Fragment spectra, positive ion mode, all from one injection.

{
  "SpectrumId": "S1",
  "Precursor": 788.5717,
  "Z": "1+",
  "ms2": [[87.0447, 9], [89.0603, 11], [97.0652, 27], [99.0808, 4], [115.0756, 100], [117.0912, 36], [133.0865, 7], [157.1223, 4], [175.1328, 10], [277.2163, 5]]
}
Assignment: Ion formula probably C39H82NO14+. Retention time: 10.2 min.
Candidates for C39H78O14 [M+NH4]+, with the chance of each: CC(O)COC(C)COC(C)COC(C)COC(C)COC(C)COC(C)COC(C)COC(C)COC(C)COC(C)COC(C)COCC1CO1 (in silico) (16%) | other (84%)
Fragment ions: 277.2163: C18H29O2+ | 175.1328: C9H19O3+ | 157.1223: C9H17O2+ | 133.0865: C6H13O3+ | 117.0912: C6H13O2+ | 115.0756: C6H11O2+ | 99.0808: C6H11O+ | 97.0652: C6H9O+ | 89.0603: C4H9O2+ | 87.0447: C4H7O2+

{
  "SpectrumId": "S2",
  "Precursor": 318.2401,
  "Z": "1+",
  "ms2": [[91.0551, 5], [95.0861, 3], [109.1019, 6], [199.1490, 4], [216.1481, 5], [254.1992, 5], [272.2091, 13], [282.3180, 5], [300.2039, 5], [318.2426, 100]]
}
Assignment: Ion formula C18H33NNaO2+; adduct and structure open. Another ion of the same compound would help confirm this. Retention time: 10.2 min.

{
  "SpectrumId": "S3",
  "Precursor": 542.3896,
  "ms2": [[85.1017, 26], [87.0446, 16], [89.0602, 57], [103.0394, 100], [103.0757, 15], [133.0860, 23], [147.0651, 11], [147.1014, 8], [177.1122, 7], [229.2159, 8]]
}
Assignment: Tentatively CCCCCCCCCCOCCOCCOCCOCCOCCOCCOCCOCC(=O)O or a related isomer (C26H52O10, [M+NH4]+). Likely class: Carboxylic acids and derivatives. Retention time: 10.3 min.
Candidates for C26H52O10 [M+NH4]+, with the chance of each: CCCCCCCCCCOCCOCCOCCOCCOCCOCCOCCOCC(=O)O (66%) | other (34%)
Fragment ions: 229.2159: C14H29O2+ | 177.1122: C8H17O4+ | 147.1014: C7H15O3+ | 147.0651: C6H11O4+ | 133.0860: C6H13O3+ | 103.0757: C5H11O2+ | 103.0394: C4H7O3+ | 89.0602: C4H9O2+ | 87.0446: C4H7O2+ | 85.1017: C6H13+

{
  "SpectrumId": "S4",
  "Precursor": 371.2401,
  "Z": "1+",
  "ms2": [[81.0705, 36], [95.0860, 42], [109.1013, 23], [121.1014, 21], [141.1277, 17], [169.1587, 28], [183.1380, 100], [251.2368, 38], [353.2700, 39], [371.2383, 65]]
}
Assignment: Low-mass fragments fit 169.1587 C11H21O+, 141.1277 C9H17O+, 121.1014 C9H13+, 109.1013 C8H13+, 95.0860 C7H11+. No confident formula. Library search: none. Retention time: 10.4 min.

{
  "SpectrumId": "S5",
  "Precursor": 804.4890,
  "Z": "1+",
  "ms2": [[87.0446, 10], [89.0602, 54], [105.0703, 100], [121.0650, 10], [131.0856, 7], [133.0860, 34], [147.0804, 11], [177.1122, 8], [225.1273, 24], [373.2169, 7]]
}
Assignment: Likely formula C44H66O12 ([M+NH4]+, ion C44H70NO12+). Retention time: 10.4 min.
Fragment ions: 373.2169: C26H29O2+ | 225.1273: C16H17O+ | 147.0804: C10H11O+ | 131.0856: C10H11+ | 121.0650: C8H9O+ | 105.0703: C8H9+ | 87.0446: C4H7O2+

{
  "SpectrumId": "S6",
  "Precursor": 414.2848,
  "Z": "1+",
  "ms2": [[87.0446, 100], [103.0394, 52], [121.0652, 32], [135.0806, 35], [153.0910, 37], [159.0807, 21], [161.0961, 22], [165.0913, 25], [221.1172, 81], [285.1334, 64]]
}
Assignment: Likely formula C22H36O6 ([M+NH4]+, ion C22H40NO6+). Retention time: 10.4 min.
Candidates for C22H36O6 [M+NH4]+, with the chance of each: CC(C)(C)CC(C)(C)c1ccc(OCCOCCOCCOCC(=O)O)cc1 (in silico) (11%) | 2-[2-[2-[2-(4-octylphenoxy)ethoxy]ethoxy]ethoxy]acetic acid, CCCCCCCCc1ccc(OCCOCCOCCOCC(=O)O)cc1 (8%) | CCCCCC(C)(C)c1ccc(OCCOCCOCCOCC(=O)O)cc1 (5%) | other (76%)
Fragment ions: 285.1334: C14H21O6+ loss of C8H19N | 221.1172: C13H17O3+ loss of C9H23NO3 | 165.0913: C10H13O2+ | 161.0961: C11H13O+ | 159.0807: C11H11O+ | 153.0910: C9H13O2+ | 135.0806: C9H11O+ | 121.0652: C8H9O+ | 103.0394: C4H7O3+ | 87.0446: C4H7O2+

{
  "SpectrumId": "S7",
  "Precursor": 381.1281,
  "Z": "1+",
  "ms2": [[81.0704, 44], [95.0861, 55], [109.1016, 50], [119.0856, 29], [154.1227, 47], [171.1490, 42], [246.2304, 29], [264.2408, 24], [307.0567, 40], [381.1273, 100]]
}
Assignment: Low-mass fragments fit 171.1490 C9H19N2O+, 154.1227 C9H16NO+, 119.0856 C9H11+, 109.1016 C8H13+, 95.0861 C7H11+, 81.0704 C6H9+. No confident formula. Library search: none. Retention time: 10.5 min.

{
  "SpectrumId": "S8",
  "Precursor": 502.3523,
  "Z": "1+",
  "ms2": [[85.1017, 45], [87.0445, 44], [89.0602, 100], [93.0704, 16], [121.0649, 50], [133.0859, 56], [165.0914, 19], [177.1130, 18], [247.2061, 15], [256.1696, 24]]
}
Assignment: Low-mass fragments fit 165.0914 C10H13O2+, 133.0859 C6H13O3+, 121.0649 C8H9O+, 93.0704 C7H9+, 89.0602 C4H9O2+, 87.0445 C4H7O2+, 85.1017 C6H13+. Commonly read as 133.0859 (polyethylene glycol unit), 89.0602 (polyethylene glycol unit), though other structures fit. No confident formula. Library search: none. Retention time: 10.5 min.

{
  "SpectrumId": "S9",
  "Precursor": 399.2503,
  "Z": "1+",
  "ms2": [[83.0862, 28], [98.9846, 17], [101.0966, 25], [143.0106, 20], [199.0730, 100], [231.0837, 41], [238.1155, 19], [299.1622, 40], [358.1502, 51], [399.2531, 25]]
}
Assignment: [M+H]+ of C18H39O7P; best candidate, uncertain: Tri(butoxyethyl)phosphate, CCCCOCCOP(=O)(OCCOCCCC)OCCOCCCC. Likely class: Organic phosphoric acids and derivatives. Retention time: 10.5 min.
Candidates for C18H39O7P [M+H]+, with the chance of each: Tri(butoxyethyl)phosphate, CCCCOCCOP(=O)(OCCOCCCC)OCCOCCCC (65%) | tris[1-(2-methylpropoxy)ethyl] phosphate, CC(C)COC(C)OP(=O)(OC(C)OCC(C)C)OC(C)OCC(C)C (5%) | other (30%)
Fragment ions: 399.2531: C18H40O7P+ precursor | 299.1622: C12H28O6P+ loss of C6H12O | 199.0730: C6H16O5P+ | 143.0106: C2H8O5P+ | 101.0966: C6H13O+ | 98.9846: H4O4P+ | 83.0862: C6H11+

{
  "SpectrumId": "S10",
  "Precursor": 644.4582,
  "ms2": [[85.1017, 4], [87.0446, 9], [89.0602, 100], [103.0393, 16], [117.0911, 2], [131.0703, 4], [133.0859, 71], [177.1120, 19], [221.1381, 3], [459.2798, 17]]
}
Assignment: Likely formula C31H62O12 ([M+NH4]+, ion C31H66NO12+). Retention time: 10.5 min.
Candidates for C31H62O12 [M+NH4]+, with the chance of each: CCCCCCCCCCC(=O)OCCOCCOCCOCCOCCOCCOCCOCCOCCOCCO (in silico) (17%) | other (83%)
Fragment ions: 459.2798: C20H43O11+ loss of C11H23NO | 177.1120: C8H17O4+ | 133.0859: C6H13O3+ | 103.0393: C4H7O3+ | 89.0602: C4H9O2+ | 87.0446: C4H7O2+ | 85.1017: C6H13+

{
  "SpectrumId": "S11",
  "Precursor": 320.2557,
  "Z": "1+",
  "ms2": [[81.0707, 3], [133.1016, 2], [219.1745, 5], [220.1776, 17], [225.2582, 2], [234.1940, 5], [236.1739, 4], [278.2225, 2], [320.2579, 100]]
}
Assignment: Ion formula C18H35NNaO2+; adduct and structure open. Another ion of the same compound would help confirm this. Retention time: 10.5 min.

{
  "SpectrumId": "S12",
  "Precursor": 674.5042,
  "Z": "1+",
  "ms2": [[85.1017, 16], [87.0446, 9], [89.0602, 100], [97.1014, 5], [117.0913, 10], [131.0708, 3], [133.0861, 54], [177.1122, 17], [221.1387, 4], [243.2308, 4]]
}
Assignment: Tentatively CCCCCCCCCCCOCCOCCOCCOCCOCCOCCOCCOCCOCCOCCOCCO or a related isomer (C33H68O12, [M+NH4]+). Likely class: Organooxygen compounds. Retention time: 10.6 min.
Candidates for C33H68O12 [M+NH4]+, with the chance of each: CCCCCCCCCCCOCCOCCOCCOCCOCCOCCOCCOCCOCCOCCOCCO (61%) | other (39%)
Fragment ions: 177.1122: C8H17O4+ | 133.0861: C6H13O3+ | 117.0913: C6H13O2+ | 97.1014: C7H13+ | 89.0602: C4H9O2+ | 87.0446: C4H7O2+ | 85.1017: C6H13+

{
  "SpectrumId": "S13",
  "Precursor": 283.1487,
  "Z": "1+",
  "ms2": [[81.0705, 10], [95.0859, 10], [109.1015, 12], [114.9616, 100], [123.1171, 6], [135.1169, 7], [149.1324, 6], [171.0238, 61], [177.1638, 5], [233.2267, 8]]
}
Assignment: Likely formula C12H27O3PS ([M+H]+, ion C12H28O3PS+). Retention time: 10.6 min.
Fragment ions: 171.0238: C4H12O3PS+ loss of C8H16 | 149.1324: C11H17+ loss of CH11O3PS | 135.1169: C10H15+ loss of C2H13O3PS | 123.1171: C9H15+ loss of C3H13O3PS | 114.9616: H4O3PS+ loss of C12H24 | 109.1015: C8H13+ loss of C4H15O3PS | 95.0859: C7H11+ loss of C5H17O3PS | 81.0705: C6H9+

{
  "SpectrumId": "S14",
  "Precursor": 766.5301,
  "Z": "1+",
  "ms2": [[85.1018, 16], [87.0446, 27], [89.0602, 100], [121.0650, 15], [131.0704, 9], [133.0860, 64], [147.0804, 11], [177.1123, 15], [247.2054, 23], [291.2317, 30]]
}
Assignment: Tentatively CCCCCCCCCc1ccc(OCCOCCOCCOCCOCCOCCOCCOCCOCCOCCOCCOCCO)cc1 or a related isomer (C39H72O13, [M+NH4]+). Retention time: 10.6 min.
Candidates for C39H72O13 [M+NH4]+, with the chance of each: CCCCCCCCCc1ccc(OCCOCCOCCOCCOCCOCCOCCOCCOCCOCCOCCOCCO)cc1 (33%) | CCCCCCC(C)(C)c1ccc(OCCOCCOCCOCCOCCOCCOCCOCCOCCOCCOCCOCCO)cc1 (4%) | other (63%)
Fragment ions: 291.2317: C19H31O2+ | 247.2054: C17H27O+ | 177.1123: C8H17O4+ | 147.0804: C10H11O+ | 133.0860: C6H13O3+ | 131.0704: C6H11O3+ | 121.0650: C8H9O+ | 89.0602: C4H9O2+ | 87.0446: C4H7O2+ | 85.1018: C6H13+

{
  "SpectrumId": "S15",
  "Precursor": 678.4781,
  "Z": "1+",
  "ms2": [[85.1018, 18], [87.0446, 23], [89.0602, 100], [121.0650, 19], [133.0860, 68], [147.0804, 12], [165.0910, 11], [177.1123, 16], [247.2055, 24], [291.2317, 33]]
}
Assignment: Tentatively CCCCCCCCCc1ccc(OCCOCCOCCOCCOCCOCCOCCOCCOCCOCCO)cc1 or a related isomer (C35H64O11, [M+NH4]+). Likely class: Phenol ethers. Retention time: 10.6 min.
Candidates for C35H64O11 [M+NH4]+, with the chance of each: CCCCCCCCCc1ccc(OCCOCCOCCOCCOCCOCCOCCOCCOCCOCCO)cc1 (18%) | CCCCCCC(C)(C)c1ccc(OCCOCCOCCOCCOCCOCCOCCOCCOCCOCCO)cc1 (14%) | CC(C)CC(C)CC(C)c1ccc(OCCOCCOCCOCCOCCOCCOCCOCCOCCOCCO)cc1 (6%) | other (62%)
Fragment ions: 291.2317: C19H31O2+ | 247.2055: C17H27O+ | 177.1123: C8H17O4+ | 165.0910: C10H13O2+ | 147.0804: C10H11O+ | 133.0860: C6H13O3+ | 121.0650: C8H9O+ | 89.0602: C4H9O2+ | 87.0446: C4H7O2+ | 85.1018: C6H13+

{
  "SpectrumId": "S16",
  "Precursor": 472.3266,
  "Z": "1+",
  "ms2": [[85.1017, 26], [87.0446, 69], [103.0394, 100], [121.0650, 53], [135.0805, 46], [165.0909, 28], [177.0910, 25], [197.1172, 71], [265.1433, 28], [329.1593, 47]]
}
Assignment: Tentatively CCCCCCCCCc1ccc(OCCOCCOCCOCCOCC(=O)O)cc1 or a related isomer (C25H42O7, [M+NH4]+). Retention time: 10.6 min.
Candidates for C25H42O7 [M+NH4]+, with the chance of each: CCCCCCCCCc1ccc(OCCOCCOCCOCCOCC(=O)O)cc1 (21%) | CCC(C)CCC(CC)c1ccc(OCCOCCOCCOCCOCC(=O)O)cc1 (9%) | CCCCCCC(C)(C)c1ccc(OCCOCCOCCOCCOCC(=O)O)cc1 (in silico) (5%) | other (65%)
Fragment ions: 329.1593: C16H25O7+ loss of C9H21N | 197.1172: C11H17O3+ | 177.0910: C11H13O2+ | 165.0909: C10H13O2+ | 135.0805: C9H11O+ | 121.0650: C8H9O+ | 103.0394: C4H7O3+ | 87.0446: C4H7O2+ | 85.1017: C6H13+

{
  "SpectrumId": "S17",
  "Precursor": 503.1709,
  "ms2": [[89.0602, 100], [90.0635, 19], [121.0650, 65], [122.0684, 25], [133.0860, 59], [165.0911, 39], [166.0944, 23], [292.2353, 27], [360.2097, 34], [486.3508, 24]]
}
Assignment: Low-mass fragments fit 133.0860 C6H13O3+, 121.0650 C8H9O+, 89.0602 C4H9O2+. Commonly read as 133.0860 (polyethylene glycol unit), 89.0602 (polyethylene glycol unit), though other structures fit. No confident formula. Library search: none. Retention time: 10.7 min.

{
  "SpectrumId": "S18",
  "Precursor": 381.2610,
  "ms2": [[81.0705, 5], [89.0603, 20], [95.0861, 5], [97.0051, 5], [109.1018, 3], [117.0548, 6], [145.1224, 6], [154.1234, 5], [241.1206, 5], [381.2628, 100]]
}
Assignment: Low-mass fragments fit 145.1224 C8H17O2+, 117.0548 C5H9O3+, 109.1018 C8H13+, 95.0861 C7H11+, 89.0603 C4H9O2+. Commonly read as 89.0603 (polyethylene glycol unit), though other structures fit. No confident formula. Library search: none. Retention time: 10.8 min.

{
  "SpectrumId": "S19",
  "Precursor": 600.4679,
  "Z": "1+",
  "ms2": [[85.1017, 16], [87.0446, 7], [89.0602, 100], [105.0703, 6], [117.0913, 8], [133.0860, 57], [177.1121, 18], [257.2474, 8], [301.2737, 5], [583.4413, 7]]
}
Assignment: Tentatively CCCCCCCCCCOCC(C)OCC(C)OCCOCCOCCOCCOCCOCCOCCO or a related isomer (C30H62O10, [M+NH4]+). Likely class: Organooxygen compounds. Retention time: 10.8 min.
Candidates for C30H62O10 [M+NH4]+, with the chance of each: CCCCCCCCCCOCC(C)OCC(C)OCCOCCOCCOCCOCCOCCOCCO (50%) | Polidocanol, CCCCCCCCCCCCOCCOCCOCCOCCOCCOCCOCCOCCOCCO (3%) | other (47%)
Fragment ions: 583.4413: C30H63O10+ loss of NH3 | 301.2737: C18H37O3+ | 257.2474: C16H33O2+ | 177.1121: C8H17O4+ | 133.0860: C6H13O3+ | 117.0913: C6H13O2+ | 105.0703: C8H9+ | 89.0602: C4H9O2+ | 87.0446: C4H7O2+ | 85.1017: C6H13+

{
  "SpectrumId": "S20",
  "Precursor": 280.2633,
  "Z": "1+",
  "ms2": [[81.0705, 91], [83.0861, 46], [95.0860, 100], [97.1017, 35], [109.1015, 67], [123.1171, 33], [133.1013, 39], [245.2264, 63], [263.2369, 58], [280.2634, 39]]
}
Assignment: Probably FA 18:2 amide, C18H33NO, as [M+H]+. Retention time: 10.8 min.
Fragment ions: 280.2634: C18H34NO+ precursor | 263.2369: C18H31O+ loss of NH3 | 245.2264: C18H29+ loss of H2O + NH3 | 133.1013: C10H13+ loss of C8H21NO | 123.1171: C9H15+ loss of C9H19NO | 109.1015: C8H13+ loss of C10H21NO | 97.1017: C7H13+ loss of C11H21NO | 95.0860: C7H11+ loss of C11H23NO | 83.0861: C6H11+ loss of C12H23NO | 81.0705: C6H9+ loss of C12H25NO

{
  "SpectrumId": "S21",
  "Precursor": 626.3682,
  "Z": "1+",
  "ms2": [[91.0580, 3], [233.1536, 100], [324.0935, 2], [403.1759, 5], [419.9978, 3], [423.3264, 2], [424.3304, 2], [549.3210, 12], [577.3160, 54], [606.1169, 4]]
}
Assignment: Ion formula probably C36H52NO8+. Another ion of the same compound would help confirm this. Retention time: 10.9 min.
Fragment ions: 577.3160: C35H45O7+ loss of CH7NO | 549.3210: C34H45O6+ loss of C2H7NO2 | 403.1759: C22H27O7+ | 233.1536: C15H21O2+

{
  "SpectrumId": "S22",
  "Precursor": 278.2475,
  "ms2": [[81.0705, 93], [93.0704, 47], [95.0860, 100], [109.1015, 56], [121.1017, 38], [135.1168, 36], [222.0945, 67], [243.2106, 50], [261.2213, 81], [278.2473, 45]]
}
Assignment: Probably FA 18:3 amide, C18H31NO, as [M+H]+. Retention time: 10.9 min.
Fragment ions: 278.2473: C18H32NO+ precursor | 261.2213: C18H29O+ loss of NH3 | 243.2106: C18H27+ loss of H2O + NH3 | 135.1168: C10H15+ loss of C8H17NO | 121.1017: C9H13+ loss of C9H19NO | 109.1015: C8H13+ loss of C10H19NO | 95.0860: C7H11+ loss of C11H21NO | 93.0704: C7H9+ loss of C11H23NO | 81.0705: C6H9+ loss of C12H23NO

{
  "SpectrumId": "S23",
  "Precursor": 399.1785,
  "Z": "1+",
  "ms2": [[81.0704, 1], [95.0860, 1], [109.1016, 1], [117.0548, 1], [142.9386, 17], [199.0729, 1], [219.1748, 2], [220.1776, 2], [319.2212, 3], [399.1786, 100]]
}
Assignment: Low-mass fragments fit 109.1016 C8H13+, 81.0704 C6H9+. No confident formula. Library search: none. Retention time: 10.9 min.

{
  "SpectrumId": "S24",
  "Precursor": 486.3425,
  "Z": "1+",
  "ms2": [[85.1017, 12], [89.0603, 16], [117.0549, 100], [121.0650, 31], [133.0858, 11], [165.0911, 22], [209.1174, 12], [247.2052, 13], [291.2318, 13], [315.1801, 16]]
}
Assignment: Tentatively CCCCCCCCCc1ccc(OCCOCCOCCOCCOCC(=O)OC)cc1 or a related isomer (C26H44O7, [M+NH4]+). Retention time: 10.9 min.
Fragment ions: 315.1801: C16H27O6+ loss of C10H21NO | 291.2318: C19H31O2+ loss of C7H17NO5 | 247.2052: C17H27O+ | 209.1174: C12H17O3+ | 165.0911: C10H13O2+ | 121.0650: C8H9O+ | 117.0549: C5H9O3+ | 85.1017: C6H13+

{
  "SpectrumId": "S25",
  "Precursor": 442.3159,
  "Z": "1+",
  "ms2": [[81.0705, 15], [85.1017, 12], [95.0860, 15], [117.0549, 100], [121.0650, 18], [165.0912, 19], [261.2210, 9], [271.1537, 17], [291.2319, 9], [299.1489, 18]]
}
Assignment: Tentatively CCCCCCCCCc1ccc(OCCOCCOCCOCC(=O)OC)cc1 or a related isomer (C24H40O6, [M+NH4]+). Retention time: 10.9 min.
Candidates for C24H40O6 [M+NH4]+, with the chance of each: CCCCCCCCCc1ccc(OCCOCCOCCOCC(=O)OC)cc1 (17%) | other (83%)
Fragment ions: 299.1489: C15H23O6+ loss of C9H21N | 291.2319: C19H31O2+ loss of C5H13NO4 | 271.1537: C14H23O5+ loss of C10H21NO | 261.2210: C18H29O+ loss of C6H15NO5 | 165.0912: C10H13O2+ | 121.0650: C8H9O+ | 117.0549: C5H9O3+ | 95.0860: C7H11+ | 85.1017: C6H13+ | 81.0705: C6H9+

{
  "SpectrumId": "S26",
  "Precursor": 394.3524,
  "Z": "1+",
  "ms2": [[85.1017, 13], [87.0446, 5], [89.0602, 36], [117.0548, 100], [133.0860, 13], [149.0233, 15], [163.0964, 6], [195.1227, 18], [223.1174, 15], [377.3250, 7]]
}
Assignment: Likely formula C21H44O5 ([M+NH4]+, ion C21H48NO5+). Likely class: Organooxygen compounds. This scan alone may not settle the call. Retention time: 11.0 min.
Candidates for C21H44O5 [M+NH4]+, with the chance of each: 2-[2-[2-(2-tridecoxyethoxy)ethoxy]ethoxy]ethanol, CCCCCCCCCCCCCOCCOCCOCCOCCO (12%) | 2-[2-[2-(2-tridecan-7-yloxyethoxy)ethoxy]ethoxy]ethanol, CCCCCCC(CCCCCC)OCCOCCOCCOCCO (6%) | CCCCCCCCCCCC(C)OCCOCCOCCOCCO (in silico) (4%) | other (78%)
Fragment ions: 195.1227: C8H19O5+ loss of C13H29N | 163.0964: C7H15O4+ | 117.0548: C5H9O3+ | 87.0446: C4H7O2+ | 85.1017: C6H13+

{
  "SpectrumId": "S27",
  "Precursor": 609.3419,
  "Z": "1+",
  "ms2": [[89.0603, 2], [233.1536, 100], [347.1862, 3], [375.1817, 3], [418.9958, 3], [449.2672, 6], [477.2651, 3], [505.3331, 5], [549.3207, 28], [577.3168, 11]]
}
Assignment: Likely formula C36H48O8 ([M+H]+, ion C36H49O8+). Retention time: 11.0 min.
Fragment ions: 577.3168: C35H45O7+ loss of CH4O | 549.3207: C34H45O6+ loss of C2H4O2 | 505.3331: C33H45O4+ loss of C3H4O4 | 233.1536: C15H21O2+

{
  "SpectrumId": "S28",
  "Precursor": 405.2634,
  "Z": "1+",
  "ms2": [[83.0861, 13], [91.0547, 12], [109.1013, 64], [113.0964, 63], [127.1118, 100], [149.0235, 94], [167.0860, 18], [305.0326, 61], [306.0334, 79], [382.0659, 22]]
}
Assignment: Ion formula probably C24H37O5+. Another ion of the same compound would help confirm this. Retention time: 11.0 min.
Fragment ions: 167.0860: C13H11+ | 149.0235: C8H5O3+ | 127.1118: C8H15O+ | 113.0964: C7H13O+ | 109.1013: C8H13+ | 91.0547: C7H7+ | 83.0861: C6H11+

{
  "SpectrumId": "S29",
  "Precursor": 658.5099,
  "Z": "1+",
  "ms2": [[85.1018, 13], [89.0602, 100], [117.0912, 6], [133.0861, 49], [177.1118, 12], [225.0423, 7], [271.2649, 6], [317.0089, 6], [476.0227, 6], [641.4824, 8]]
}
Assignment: Tentatively C13-Alcohol-10-ethoxylate, CCCCCCCCCCCCCOCCOCCOCCOCCOCCOCCOCCOCCOCCOCCO or a related isomer (C33H68O11, [M+NH4]+). Likely class: Organooxygen compounds. Retention time: 11.0 min.
Candidates for C33H68O11 [M+NH4]+, with the chance of each: C13-Alcohol-10-ethoxylate, CCCCCCCCCCCCCOCCOCCOCCOCCOCCOCCOCCOCCOCCOCCO (41%) | CC(C)CCCCCCCCCCOCCOCCOCCOCCOCCOCCOCCOCCOCCOCCO (5%) | other (54%)
Fragment ions: 641.4824: C33H69O11+ loss of NH3 | 177.1118: C8H17O4+ | 133.0861: C6H13O3+ | 117.0912: C6H13O2+ | 89.0602: C4H9O2+ | 85.1018: C6H13+

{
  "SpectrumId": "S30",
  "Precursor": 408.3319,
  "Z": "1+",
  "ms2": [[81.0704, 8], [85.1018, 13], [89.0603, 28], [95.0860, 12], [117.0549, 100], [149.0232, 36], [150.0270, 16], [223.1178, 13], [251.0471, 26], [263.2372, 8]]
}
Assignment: Likely formula C21H42O6 ([M+NH4]+, ion C21H46NO6+). Likely class: Carboxylic acids and derivatives. This scan alone may not settle the call. Retention time: 11.1 min.
Candidates for C21H42O6 [M+NH4]+, with the chance of each: 2-[2-[2-(2-dodecoxyethoxy)ethoxy]ethoxy]ethyl formate, CCCCCCCCCCCCOCCOCCOCCOCCOC=O (38%) | other (62%)
Fragment ions: 263.2372: C18H31O+ loss of C3H15NO5 | 223.1178: C9H19O6+ loss of C12H27N | 117.0549: C5H9O3+ | 95.0860: C7H11+ | 85.1018: C6H13+ | 81.0704: C6H9+

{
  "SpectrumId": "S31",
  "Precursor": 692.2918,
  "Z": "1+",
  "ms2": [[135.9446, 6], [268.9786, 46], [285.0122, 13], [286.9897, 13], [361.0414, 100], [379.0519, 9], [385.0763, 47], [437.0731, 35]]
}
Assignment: Ranked ion formulas (unconfirmed): C34H46NO14+, score 0.18. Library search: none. Retention time: 11.2 min.

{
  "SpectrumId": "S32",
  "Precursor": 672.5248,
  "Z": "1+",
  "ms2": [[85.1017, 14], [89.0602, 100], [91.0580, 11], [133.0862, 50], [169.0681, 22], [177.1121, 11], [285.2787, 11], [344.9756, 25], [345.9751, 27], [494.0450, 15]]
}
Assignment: Tentatively CCCCCCCCCCCCCCOCCOCCOCCOCCOCCOCCOCCOCCOCCOCCO or a related isomer (C34H70O11, [M+NH4]+). Likely class: Organooxygen compounds. Retention time: 11.3 min.
Candidates for C34H70O11 [M+NH4]+, with the chance of each: CCCCCCCCCCCCCCOCCOCCOCCOCCOCCOCCOCCOCCOCCOCCO (17%) | other (83%)
Fragment ions: 285.2787: C18H37O2+ | 177.1121: C8H17O4+ | 133.0862: C6H13O3+ | 89.0602: C4H9O2+ | 85.1017: C6H13+

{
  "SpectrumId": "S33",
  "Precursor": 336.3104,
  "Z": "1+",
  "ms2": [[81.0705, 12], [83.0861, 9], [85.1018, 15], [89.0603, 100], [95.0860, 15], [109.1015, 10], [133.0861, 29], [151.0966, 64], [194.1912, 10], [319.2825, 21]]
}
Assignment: Tentatively Triethylene Glycol Monododecyl Ether, CCCCCCCCCCCCOCCOCCOCCO or a related isomer (C18H38O4, [M+NH4]+). Likely class: Organooxygen compounds. Retention time: 11.3 min.
Candidates for C18H38O4 [M+NH4]+, with the chance of each: Triethylene Glycol Monododecyl Ether, CCCCCCCCCCCCOCCOCCOCCO (69%) | 2-[2-[2-(10-methylundecoxy)ethoxy]ethoxy]ethanol, CC(C)CCCCCCCCCOCCOCCOCCO (6%) | 2-[2-[2-(3-methylundecoxy)ethoxy]ethoxy]ethanol, CCCCCCCCC(C)CCOCCOCCOCCO (5%) | 2-[2-[2-(9-methylundecoxy)ethoxy]ethoxy]ethanol, CCC(C)CCCCCCCCOCCOCCOCCO (4%) | 2-[2-[2-(5-methylundecoxy)ethoxy]ethoxy]ethanol, CCCCCCC(C)CCCCOCCOCCOCCO (3%) | other (13%)
Fragment ions: 151.0966: C6H15O4+ loss of C12H27N | 109.1015: C8H13+ | 95.0860: C7H11+ | 85.1018: C6H13+ | 83.0861: C6H11+ | 81.0705: C6H9+

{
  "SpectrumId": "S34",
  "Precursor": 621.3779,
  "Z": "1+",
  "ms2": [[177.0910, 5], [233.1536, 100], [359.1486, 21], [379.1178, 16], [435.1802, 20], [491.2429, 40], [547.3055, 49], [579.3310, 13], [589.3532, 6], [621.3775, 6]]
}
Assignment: Likely formula C38H52O7 ([M+H]+, ion C38H53O7+). Retention time: 11.4 min.
Fragment ions: 621.3775: C38H53O7+ precursor | 589.3532: C37H49O6+ loss of CH4O | 579.3310: C35H47O7+ loss of C3H6 | 547.3055: C34H43O6+ loss of C4H10O | 491.2429: C30H35O6+ loss of C8H18O | 435.1802: C26H27O6+ loss of C12H26O | 379.1178: C22H19O6+ | 359.1486: C20H23O6+ | 233.1536: C15H21O2+ | 177.0910: C11H13O2+

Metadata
Source given for the study: environmental samples
MS platform: Q Exactive
Preparation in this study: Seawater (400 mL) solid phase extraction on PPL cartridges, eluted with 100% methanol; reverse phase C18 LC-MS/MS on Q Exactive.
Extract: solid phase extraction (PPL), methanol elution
Material: seawater dissolved organic matter
Depth (m): 10
Setting: reef
Method: C18 reverse phase, Q Exactive
Title: DOM samples from Aruba 2019
Keywords: dissolved organic matter
Accession: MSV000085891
